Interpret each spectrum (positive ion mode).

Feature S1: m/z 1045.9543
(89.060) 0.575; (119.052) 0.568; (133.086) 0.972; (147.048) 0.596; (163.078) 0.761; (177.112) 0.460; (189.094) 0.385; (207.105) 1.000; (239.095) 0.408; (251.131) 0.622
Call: Low-mass fragments fit 89.060 C4H9O2+. Possible markers: 89.060 (polyethylene glycol unit). No confident formula. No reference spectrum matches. It comes off at 9.9 min.

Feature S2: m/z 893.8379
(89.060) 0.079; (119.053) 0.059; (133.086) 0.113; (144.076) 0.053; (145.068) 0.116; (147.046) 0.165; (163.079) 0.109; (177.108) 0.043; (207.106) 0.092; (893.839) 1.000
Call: Low-mass fragments fit 144.076 C5H10N3O2+, 89.060 C4H9O2+. Possible markers: 89.060 (polyethylene glycol unit). No confident formula. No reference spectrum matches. It comes off at 9.9 min.

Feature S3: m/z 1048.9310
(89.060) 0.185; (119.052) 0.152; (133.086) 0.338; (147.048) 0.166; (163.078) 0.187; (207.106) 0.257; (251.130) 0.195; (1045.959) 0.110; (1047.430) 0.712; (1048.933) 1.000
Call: Low-mass fragments fit 89.060 C4H9O2+. Possible markers: 89.060 (polyethylene glycol unit). No confident formula. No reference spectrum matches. It comes off at 9.9 min.

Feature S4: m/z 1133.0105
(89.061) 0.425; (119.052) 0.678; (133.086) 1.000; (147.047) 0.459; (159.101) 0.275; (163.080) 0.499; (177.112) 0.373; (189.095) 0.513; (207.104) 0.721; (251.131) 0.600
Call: No confident formula. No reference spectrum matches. It comes off at 9.9 min.

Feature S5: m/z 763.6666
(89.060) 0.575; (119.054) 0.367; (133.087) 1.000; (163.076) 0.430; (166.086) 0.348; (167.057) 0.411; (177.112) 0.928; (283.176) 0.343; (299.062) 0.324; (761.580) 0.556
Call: Low-mass fragments fit 133.087 C6H13O3+, 89.060 C4H9O2+. Possible markers: 133.087 (polyethylene glycol unit), 89.060 (polyethylene glycol unit). No confident formula. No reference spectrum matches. It comes off at 9.9 min.

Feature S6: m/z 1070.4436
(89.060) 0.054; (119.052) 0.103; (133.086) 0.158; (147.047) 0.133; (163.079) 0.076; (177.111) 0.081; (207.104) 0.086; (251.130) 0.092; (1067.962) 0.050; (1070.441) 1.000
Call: Low-mass fragments fit 133.086 C6H13O3+, 89.060 C4H9O2+. Possible markers: 133.086 (polyethylene glycol unit), 89.060 (polyethylene glycol unit). No confident formula. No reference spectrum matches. It comes off at 9.9 min.

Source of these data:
Organism: Homo sapiens
Mass spectrometer: maXis
Sample: clinical group: transplant recipients, chronic illness; material: face skin swab; time: lab visit; treatment: immunosuppressant therapy after organ transplant; side: Left; extract: methanol 100%; method: reverse phase C18, ESI positive, maXis Impact HD
Title: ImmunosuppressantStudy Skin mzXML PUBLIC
